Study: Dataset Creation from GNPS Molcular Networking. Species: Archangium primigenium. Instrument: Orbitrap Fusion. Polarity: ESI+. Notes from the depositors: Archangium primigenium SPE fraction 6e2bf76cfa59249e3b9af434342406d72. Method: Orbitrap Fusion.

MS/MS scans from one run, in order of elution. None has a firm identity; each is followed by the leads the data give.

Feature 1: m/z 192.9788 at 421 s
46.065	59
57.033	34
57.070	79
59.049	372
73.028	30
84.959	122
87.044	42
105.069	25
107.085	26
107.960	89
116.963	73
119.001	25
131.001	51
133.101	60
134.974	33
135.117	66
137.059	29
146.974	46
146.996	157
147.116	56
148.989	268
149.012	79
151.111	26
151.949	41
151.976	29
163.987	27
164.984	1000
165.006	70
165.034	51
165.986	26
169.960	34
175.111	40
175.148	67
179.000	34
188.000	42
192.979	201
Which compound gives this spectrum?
Neutral losses: CO to 164.984, CO2 to 148.989. No formula scored well. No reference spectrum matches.

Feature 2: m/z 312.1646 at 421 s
57.070	30
59.049	78 [C3H7O+]
69.070	37
73.028	1000 [C3H5O2+]
84.960	24
87.044	27
89.059	349 [C4H9O2+]
90.976	292
91.054	81 [C7H7+]
98.984	41
101.059	29
107.966	76
109.101	33
115.036	41
117.054	27
133.086	353
134.089	25
149.023	39
151.096	50 [C6H15O4+]
158.964	50
177.112	81 [C8H17O4+]
195.123	37
198.988	75
202.894	33
220.905	47
230.889	47
238.981	28
239.148	399 [C10H23O6+ (loss of C2H3NO2)]
240.152	47
248.900	165
265.915	25
266.911	61
267.143	37
270.916	30
284.974	95
288.927	47
Best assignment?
C12H26NO8+; most likely C12H22O8 as [M+NH4]+. No structure assigned.
Possible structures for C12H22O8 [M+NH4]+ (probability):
0.14 O=COCCOCCOCCOCCOCCOC=O (in silico)
0.07 O=C(O)CCOCCOCCOCCOCCC(=O)O
0.79 not listed

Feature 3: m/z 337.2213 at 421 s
57.033	26
57.070	108 [C4H9+]
59.049	345 [C3H7O+]
71.085	103 [C5H11+]
73.028	32
85.101	71 [C6H13+]
87.044	1000 [C4H7O2+]
88.047	26
89.059	323 [C4H9O2+]
90.063	21
90.976	37
101.059	189 [C5H9O2+]
117.091	39
133.085	87
151.096	164 [C6H15O4+]
268.919	21
Best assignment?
C16H33O7+; most likely C16H32O7 as [M+H]+. No structure assigned.

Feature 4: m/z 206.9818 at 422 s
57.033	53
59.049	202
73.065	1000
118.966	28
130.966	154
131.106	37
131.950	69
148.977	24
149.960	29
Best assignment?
No formula scored well. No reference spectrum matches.

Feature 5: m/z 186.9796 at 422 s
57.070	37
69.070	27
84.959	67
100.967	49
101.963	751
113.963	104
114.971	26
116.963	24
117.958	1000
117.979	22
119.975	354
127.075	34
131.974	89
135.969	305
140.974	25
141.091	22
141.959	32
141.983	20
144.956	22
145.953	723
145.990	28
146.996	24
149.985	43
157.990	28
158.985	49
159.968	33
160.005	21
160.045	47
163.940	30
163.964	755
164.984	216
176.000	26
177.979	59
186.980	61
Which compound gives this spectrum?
Reads as inorganic or metal-containing ion.

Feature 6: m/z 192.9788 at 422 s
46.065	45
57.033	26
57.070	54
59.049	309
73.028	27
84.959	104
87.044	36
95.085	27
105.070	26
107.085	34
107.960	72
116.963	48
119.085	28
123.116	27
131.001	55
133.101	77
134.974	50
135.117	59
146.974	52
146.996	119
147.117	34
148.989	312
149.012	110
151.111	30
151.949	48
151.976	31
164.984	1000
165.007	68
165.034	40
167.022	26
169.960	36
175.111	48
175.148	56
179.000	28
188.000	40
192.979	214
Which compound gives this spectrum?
Neutral losses: CO to 164.984, CO2 to 148.989. No formula scored well. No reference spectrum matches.

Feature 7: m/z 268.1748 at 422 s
57.070	54 [C4H9+]
59.049	66 [C3H7O+]
69.070	42 [C5H9+]
71.049	48 [C4H7O+]
73.028	1000 [C3H5O2+]
81.070	39
83.085	34
87.044	34
89.059	321 [C4H9O2+]
95.085	49 [C7H11+]
97.101	42 [C7H13+]
98.984	135
99.080	49 [C6H11O+]
107.070	31
107.085	45 [C8H11+]
109.101	34
121.101	35
123.080	30
125.096	43 [C8H13O+]
127.075	47 [C7H11O2+]
131.001	33
133.004	31
133.085	142
133.101	39
137.095	39
149.012	81
165.091	34
177.007	357
191.143	55
195.017	72
195.122	236 [C8H19O5+ (loss of C3H7NO)]
207.138	32
223.117	41 [C9H19O6+ (loss of C2H7N)]
233.153	51
249.148	46
251.164	41
Annotation?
Ion formula probably C11H26NO6+.

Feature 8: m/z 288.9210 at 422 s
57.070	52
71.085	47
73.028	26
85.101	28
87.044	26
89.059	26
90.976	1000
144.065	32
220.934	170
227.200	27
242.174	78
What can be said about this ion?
Reads as inorganic or metal-containing ion.

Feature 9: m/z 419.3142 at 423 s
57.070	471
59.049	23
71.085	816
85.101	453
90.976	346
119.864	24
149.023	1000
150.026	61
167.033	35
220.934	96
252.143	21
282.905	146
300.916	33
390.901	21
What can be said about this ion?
Formula candidates: C26H43O4+, score 0.78. Under C26H43O4+: assigned ions: 149.023 C8H5O3+, 85.101 C6H13+, 71.085 C5H11+, 57.070 C4H9+. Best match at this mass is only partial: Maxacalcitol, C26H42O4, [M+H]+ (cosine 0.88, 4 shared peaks).

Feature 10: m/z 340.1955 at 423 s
57.033	65 [C3H5O+]
57.070	72 [C4H9+]
59.049	486 [C3H7O+]
73.028	706 [C3H5O2+]
81.070	120 [C6H9+]
85.064	59 [C5H9O+]
87.044	635 [C4H7O2+]
88.039	58
88.978	66
89.059	104 [C4H9O2+]
89.879	63
90.976	1000
95.085	106 [C7H11+]
101.059	242 [C5H9O2+]
106.050	502
117.091	157 [C6H13O2+]
190.174	61
204.956	229
226.943	75
262.991	69
312.924	80
Annotation?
The ion is C14H30NO8+. This scan alone may not settle the call.

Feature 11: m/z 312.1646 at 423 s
57.070	31
59.049	65 [C3H7O+]
71.086	29
73.028	1000 [C3H5O2+]
74.032	23
84.960	28
87.044	36
89.059	419 [C4H9O2+]
90.976	269
91.054	74 [C7H7+]
95.085	29
98.984	47
101.059	39
107.966	85
109.101	25
115.036	21
133.085	334
149.023	21
151.096	40
158.964	35
161.081	24
177.112	57 [C8H17O4+]
195.122	33
198.989	74
205.107	22
220.905	41
220.934	29
230.890	63
238.981	21
239.148	407 [C10H23O6+ (loss of C2H3NO2)]
248.900	130
266.911	69
267.143	27
284.974	80
288.928	62
290.104	31
Annotation?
C12H26NO8+; most likely C12H22O8 as [M+NH4]+. No structure assigned.
Possible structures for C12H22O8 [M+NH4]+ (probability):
0.14 O=COCCOCCOCCOCCOCCOC=O (in silico)
0.07 O=C(O)CCOCCOCCOCCOCCC(=O)O
0.79 not listed

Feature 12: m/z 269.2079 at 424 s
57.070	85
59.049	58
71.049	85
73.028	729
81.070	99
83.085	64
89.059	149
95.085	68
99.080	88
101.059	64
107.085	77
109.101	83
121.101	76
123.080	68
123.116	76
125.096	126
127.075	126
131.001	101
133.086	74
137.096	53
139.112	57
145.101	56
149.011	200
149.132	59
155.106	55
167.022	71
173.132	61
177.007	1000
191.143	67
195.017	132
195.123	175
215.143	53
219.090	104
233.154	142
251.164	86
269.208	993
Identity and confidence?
By mass alone: 89.059 C4H9O2+, 59.049 C3H7O+, 57.070 C4H9+. No formula scored well. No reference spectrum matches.

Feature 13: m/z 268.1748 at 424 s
57.070	33
59.049	59 [C3H7O+]
69.070	34
71.049	41 [C4H7O+]
73.028	1000 [C3H5O2+]
74.032	32
81.070	49 [C6H9+]
87.044	47 [C4H7O2+]
89.059	312 [C4H9O2+]
90.063	35
90.976	35
95.085	34
98.984	147
99.080	38
107.085	50 [C8H11+]
109.064	35
109.101	52 [C8H13+]
119.085	34
121.101	45 [C9H13+]
123.080	40
125.096	54 [C8H13O+]
127.075	38
131.001	39
133.085	165
135.080	35
149.012	88
165.091	34
177.007	361
191.143	60
195.017	75
195.122	241 [C8H19O5+ (loss of C3H7NO)]
219.090	35
223.117	47 [C9H19O6+ (loss of C2H7N)]
233.153	46
249.148	56
251.163	35
Annotation?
Ion formula probably C11H26NO6+.

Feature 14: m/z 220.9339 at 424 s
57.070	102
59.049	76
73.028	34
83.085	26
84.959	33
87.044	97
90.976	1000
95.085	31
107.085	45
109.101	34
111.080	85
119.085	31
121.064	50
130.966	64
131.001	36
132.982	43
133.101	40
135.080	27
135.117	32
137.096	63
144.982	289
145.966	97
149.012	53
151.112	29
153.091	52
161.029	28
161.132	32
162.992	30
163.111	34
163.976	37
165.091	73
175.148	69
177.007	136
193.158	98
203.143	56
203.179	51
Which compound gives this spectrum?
No formula scored well. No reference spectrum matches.

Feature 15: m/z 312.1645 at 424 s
57.070	23
59.049	56 [C3H7O+]
73.028	1000 [C3H5O2+]
74.032	24
84.960	24
87.044	28
89.059	408 [C4H9O2+]
90.976	257
91.054	86 [C7H7+]
95.085	28
98.984	35
101.060	42 [C5H9O2+]
107.967	82
115.036	32
117.054	35
125.096	24
133.086	398
149.023	33
151.096	47 [C6H15O4+]
158.964	45
177.112	44 [C8H17O4+]
195.123	30
198.989	89
202.894	26
220.905	42
230.890	60
238.981	26
239.148	477 [C10H23O6+ (loss of C2H3NO2)]
240.152	29
248.900	160
266.128	26
266.911	51
267.143	27
270.917	27
284.974	102
288.927	47
What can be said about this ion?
C12H26NO8+; most likely C12H22O8 as [M+NH4]+. No structure assigned.
Possible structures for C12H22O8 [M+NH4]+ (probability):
0.14 O=COCCOCCOCCOCCOCCOC=O (in silico)
0.07 O=C(O)CCOCCOCCOCCOCCC(=O)O
0.79 not listed

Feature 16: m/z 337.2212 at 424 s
57.033	23
57.070	69 [C4H9+]
59.049	310 [C3H7O+]
71.085	54 [C5H11+]
73.028	33
85.101	33
87.044	1000 [C4H7O2+]
88.047	24
89.059	205 [C4H9O2+]
90.976	26
101.059	194 [C5H9O2+]
117.091	34
133.086	65
151.096	108 [C6H15O4+]
Identity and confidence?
C16H33O7+; most likely C16H32O7 as [M+H]+. No structure assigned.
